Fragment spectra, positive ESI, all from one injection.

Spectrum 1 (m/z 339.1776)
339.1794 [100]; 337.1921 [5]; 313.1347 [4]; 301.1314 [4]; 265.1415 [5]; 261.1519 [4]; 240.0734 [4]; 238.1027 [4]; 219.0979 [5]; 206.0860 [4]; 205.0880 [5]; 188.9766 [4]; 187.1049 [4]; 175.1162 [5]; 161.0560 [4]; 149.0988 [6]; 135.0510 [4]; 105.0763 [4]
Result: Tentative composition C16H28NaO6+. This ion alone may not settle the call. RT 3.9 min.

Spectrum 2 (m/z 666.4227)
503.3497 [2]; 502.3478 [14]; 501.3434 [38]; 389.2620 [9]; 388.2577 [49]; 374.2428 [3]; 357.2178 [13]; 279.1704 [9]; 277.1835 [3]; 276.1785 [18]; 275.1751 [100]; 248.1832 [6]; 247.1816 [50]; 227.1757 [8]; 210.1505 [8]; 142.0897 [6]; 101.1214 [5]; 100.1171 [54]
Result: C37H56N5O6+; most likely C37H55N5O6 as [M+H]+. No structure assigned. RT 4.5 min.

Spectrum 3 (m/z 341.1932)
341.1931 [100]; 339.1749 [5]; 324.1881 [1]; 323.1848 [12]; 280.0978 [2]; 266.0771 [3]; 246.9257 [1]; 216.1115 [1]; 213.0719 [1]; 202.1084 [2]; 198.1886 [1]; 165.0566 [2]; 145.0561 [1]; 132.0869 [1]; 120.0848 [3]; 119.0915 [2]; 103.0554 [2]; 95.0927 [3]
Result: Tentative composition C16H30NaO6+. This scan alone may not settle the call. RT 3.7 min.

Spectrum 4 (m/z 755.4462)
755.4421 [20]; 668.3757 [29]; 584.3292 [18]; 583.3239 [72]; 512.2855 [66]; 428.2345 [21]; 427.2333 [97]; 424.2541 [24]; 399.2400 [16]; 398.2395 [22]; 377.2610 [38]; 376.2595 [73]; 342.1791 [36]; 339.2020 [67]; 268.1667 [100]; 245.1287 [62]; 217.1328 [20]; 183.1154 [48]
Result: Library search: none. Formula candidates: C42H63N2O10+ (score 0.17, explains 94%). RT 5.2 min.

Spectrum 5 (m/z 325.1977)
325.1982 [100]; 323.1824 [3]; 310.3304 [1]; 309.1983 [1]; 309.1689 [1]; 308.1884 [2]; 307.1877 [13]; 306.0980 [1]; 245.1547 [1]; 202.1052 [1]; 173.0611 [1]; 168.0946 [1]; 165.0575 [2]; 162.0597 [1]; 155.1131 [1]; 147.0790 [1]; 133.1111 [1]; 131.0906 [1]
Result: Tentative composition C16H30NaO5+. RT 4.5 min.

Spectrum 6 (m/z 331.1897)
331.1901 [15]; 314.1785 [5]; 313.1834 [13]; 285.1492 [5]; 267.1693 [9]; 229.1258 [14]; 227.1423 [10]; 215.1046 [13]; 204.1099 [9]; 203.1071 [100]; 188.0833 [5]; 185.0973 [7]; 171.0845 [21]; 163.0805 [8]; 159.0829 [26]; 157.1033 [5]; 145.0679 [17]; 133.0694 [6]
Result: C20H27O4+; most likely C20H26O4 as [M+H]+. No structure assigned. This scan alone may not settle the call. RT 4.6 min.
Structure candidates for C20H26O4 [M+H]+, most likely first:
- 15-Hydroxy-7-oxodehydroabietic acid, CC(C)(O)c1ccc2c(c1)C(=O)CC1C(C)(C(=O)O)CCCC21C 0.38
- none of these 0.62

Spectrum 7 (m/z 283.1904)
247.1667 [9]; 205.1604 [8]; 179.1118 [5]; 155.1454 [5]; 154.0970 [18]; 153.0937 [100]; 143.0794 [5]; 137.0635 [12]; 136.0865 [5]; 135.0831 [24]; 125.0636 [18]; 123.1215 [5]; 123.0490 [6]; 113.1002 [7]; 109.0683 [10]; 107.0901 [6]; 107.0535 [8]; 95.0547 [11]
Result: Composition C16H27O4+; not identified further. Some main peaks are unassigned, so the spectrum may be mixed. RT 4.7 min.

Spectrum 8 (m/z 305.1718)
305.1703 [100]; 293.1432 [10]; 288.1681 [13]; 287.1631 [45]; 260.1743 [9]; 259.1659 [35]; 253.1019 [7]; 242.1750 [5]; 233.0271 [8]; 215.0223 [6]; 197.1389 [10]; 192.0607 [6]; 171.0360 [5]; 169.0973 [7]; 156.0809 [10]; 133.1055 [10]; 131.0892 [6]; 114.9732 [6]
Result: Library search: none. Formula candidates: C13H25N2O6+ (score 0.25, explains 45%). Neutral losses: H2O to 287.1631. RT 4.3 min.

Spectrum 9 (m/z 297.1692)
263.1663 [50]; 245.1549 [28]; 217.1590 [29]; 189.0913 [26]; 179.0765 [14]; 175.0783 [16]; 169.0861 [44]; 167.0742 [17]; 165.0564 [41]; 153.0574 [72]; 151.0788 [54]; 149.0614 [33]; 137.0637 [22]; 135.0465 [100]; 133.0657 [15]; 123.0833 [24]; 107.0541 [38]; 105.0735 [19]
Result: C16H25O5+; most likely C16H24O5 as [M+H]+. No structure assigned. Some main peaks are unassigned, so the spectrum may be mixed. RT 3.8 min.

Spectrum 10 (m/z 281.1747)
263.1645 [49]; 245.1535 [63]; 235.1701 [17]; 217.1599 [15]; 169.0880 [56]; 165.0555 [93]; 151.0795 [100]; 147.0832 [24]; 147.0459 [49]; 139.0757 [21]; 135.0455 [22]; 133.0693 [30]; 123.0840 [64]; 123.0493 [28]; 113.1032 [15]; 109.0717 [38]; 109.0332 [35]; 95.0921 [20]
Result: Composition C16H25O4+; not identified further. Some main peaks are unassigned, so the spectrum may be mixed. RT 4.0 min.

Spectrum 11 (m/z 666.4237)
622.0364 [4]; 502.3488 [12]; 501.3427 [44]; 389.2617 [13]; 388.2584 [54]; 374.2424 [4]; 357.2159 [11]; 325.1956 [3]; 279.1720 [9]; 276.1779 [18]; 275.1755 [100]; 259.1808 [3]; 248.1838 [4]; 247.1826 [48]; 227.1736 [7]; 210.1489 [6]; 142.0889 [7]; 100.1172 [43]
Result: C37H56N5O6+; most likely C37H55N5O6 as [M+H]+. No structure assigned. RT 4.5 min.

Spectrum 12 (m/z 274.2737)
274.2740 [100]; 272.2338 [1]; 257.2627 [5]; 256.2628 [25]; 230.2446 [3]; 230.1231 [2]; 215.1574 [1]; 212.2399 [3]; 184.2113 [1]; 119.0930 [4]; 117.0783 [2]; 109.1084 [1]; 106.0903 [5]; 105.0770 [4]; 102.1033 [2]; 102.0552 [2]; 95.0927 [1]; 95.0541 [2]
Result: Composition C16H36NO2+; not identified further. This scan alone may not settle the call. RT 4.9 min.

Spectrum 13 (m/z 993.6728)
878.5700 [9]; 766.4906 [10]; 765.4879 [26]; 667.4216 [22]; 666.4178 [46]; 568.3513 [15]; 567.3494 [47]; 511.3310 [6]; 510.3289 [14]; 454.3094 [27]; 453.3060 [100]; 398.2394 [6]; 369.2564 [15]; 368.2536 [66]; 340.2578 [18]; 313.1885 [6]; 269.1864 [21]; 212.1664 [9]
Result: C49H89N10O11+; most likely C49H88N10O11 as [M+H]+. No structure assigned. RT 5.7 min.

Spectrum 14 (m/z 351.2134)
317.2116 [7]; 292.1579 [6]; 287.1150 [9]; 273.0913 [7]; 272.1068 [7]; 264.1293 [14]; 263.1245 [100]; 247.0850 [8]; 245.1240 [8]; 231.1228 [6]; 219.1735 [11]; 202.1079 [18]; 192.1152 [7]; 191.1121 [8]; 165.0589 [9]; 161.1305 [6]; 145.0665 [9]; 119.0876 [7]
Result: Tentative composition C18H32NaO5+. This scan alone may not settle the call. RT 5.1 min.

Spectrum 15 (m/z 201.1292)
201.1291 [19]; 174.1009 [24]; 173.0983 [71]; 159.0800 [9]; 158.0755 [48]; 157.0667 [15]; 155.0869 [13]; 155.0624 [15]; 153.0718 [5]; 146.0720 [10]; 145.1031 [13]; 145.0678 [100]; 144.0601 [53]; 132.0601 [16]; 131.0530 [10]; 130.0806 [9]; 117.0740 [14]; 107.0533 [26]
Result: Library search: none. Formula: undetermined. Neutral losses: C2H4 to 173.0983, C4H8 to 145.0678. Small ions: 155.0869 C12H11+, 145.1031 C11H13+. RT 5.1 min.

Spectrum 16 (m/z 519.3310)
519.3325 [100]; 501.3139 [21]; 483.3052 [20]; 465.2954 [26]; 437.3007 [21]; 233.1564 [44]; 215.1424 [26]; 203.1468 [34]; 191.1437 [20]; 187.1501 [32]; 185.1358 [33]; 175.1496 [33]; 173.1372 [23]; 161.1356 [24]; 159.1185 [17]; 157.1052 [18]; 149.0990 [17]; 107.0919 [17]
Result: Composition C30H47O7+; not identified further. This scan alone may not settle the call. RT 4.2 min.

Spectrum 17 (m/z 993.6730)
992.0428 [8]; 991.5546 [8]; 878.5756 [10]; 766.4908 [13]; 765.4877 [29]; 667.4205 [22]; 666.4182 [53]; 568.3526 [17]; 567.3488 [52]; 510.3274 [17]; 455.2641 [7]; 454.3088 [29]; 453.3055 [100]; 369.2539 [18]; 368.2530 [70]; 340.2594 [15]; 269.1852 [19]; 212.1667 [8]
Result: C49H89N10O11+; most likely C49H88N10O11 as [M+H]+. No structure assigned. RT 5.8 min.

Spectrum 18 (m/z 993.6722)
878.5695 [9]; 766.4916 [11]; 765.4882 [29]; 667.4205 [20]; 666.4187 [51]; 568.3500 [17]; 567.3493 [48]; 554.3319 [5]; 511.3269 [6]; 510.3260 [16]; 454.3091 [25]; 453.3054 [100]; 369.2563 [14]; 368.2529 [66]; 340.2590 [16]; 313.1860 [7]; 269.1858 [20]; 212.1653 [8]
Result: C49H89N10O11+; most likely C49H88N10O11 as [M+H]+. No structure assigned. RT 6.0 min.

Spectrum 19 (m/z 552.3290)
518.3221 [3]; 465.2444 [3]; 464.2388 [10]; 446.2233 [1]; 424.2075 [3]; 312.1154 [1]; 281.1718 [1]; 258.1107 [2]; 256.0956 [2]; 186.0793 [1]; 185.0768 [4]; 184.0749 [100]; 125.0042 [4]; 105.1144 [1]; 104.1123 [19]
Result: A weak lead: LPC 18:2;O2, C26H50NO9P, [M+H]+. This scan alone may not settle the call. RT 5.0 min.

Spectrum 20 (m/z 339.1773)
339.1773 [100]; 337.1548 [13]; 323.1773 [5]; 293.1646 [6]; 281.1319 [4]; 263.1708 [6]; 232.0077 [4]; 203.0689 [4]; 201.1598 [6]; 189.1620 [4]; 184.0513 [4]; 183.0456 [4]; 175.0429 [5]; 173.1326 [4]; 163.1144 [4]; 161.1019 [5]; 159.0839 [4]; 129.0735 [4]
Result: Tentative composition C16H28NaO6+. This ion alone may not settle the call. RT 4.0 min.

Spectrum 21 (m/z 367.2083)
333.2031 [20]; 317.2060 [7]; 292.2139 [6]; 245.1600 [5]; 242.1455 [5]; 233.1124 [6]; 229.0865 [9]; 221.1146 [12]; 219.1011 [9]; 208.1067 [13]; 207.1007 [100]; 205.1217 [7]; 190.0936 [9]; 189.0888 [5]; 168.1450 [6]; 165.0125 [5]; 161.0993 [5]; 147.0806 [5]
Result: Tentative composition C18H32NaO6+. RT 5.2 min.

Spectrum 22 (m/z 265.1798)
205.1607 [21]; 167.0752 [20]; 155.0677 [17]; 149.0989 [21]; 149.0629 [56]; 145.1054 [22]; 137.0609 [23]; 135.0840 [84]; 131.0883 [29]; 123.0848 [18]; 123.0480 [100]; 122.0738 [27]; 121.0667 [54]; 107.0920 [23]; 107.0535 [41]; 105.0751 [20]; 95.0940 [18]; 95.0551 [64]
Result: Composition C16H25O3+; not identified further. Some main peaks are unassigned, so the spectrum may be mixed. RT 4.3 min.

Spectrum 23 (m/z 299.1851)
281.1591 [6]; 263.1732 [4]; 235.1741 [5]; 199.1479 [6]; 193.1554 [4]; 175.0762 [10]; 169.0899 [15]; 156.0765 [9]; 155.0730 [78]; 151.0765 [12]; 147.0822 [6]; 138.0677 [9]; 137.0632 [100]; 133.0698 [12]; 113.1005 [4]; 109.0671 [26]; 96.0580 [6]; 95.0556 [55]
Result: C16H27O5+; most likely C16H26O5 as [M+H]+. No structure assigned. Some main peaks are unassigned, so the spectrum may be mixed. RT 4.6 min.

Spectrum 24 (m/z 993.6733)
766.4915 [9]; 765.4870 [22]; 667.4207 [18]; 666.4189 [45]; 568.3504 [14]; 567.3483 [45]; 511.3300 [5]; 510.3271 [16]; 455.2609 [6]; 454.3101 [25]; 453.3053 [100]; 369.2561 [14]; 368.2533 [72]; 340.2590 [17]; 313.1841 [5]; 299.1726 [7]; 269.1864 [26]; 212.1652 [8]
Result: C49H89N10O11+; most likely C49H88N10O11 as [M+H]+. No structure assigned. RT 5.9 min.

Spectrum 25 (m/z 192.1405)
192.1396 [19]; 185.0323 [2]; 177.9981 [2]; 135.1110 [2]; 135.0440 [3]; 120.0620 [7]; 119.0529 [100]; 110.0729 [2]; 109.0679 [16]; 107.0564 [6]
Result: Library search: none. Formula candidates: C9H22NOS+ (score 0.33, explains 49%). RT 4.4 min.

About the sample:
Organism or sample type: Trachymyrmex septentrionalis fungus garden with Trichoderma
Acquired on: impact
Extract: dichloromethane-methanol 2:1
Material: fungus garden
Treatment: Trichoderma sp. JKS1879
Data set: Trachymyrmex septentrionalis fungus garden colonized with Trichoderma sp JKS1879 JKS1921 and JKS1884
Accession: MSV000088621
